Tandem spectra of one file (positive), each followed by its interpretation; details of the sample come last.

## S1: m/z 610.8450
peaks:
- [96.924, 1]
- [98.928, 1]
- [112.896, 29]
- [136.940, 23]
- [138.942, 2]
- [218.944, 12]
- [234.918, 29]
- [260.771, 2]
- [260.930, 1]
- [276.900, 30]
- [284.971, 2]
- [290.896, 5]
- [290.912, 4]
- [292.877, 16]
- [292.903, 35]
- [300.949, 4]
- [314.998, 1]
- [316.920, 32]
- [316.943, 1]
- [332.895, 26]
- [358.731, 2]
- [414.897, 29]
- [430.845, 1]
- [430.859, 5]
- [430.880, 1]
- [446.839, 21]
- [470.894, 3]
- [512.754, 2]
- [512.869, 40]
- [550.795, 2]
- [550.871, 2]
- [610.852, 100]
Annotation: Likely inorganic or metal-containing ion. This scan alone may not settle the call. Confidence 0.51. Observed at 0.4 min.

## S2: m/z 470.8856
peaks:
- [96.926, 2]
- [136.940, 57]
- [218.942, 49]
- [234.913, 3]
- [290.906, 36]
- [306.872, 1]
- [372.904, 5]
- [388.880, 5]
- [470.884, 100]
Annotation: Likely inorganic or metal-containing ion. Confidence 0.80. Observed at 0.4 min.

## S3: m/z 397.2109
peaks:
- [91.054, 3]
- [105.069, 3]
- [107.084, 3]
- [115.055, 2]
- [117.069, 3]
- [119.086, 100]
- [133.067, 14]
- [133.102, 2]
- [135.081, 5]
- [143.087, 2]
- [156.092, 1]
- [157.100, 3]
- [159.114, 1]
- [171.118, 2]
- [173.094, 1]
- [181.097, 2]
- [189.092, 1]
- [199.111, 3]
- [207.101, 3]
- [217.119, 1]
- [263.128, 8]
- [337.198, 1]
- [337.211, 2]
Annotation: Fragments with one fitting formula: 135.081 C9H11O+, 119.086 C9H11+. Observed at 0.8 min.

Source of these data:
Organism: Homo sapiens
Sample: method: reversed-phase LC-MS, positive mode, QTOF; material: plasma; clinical group: healthy control; treatment: peak exercise
Project: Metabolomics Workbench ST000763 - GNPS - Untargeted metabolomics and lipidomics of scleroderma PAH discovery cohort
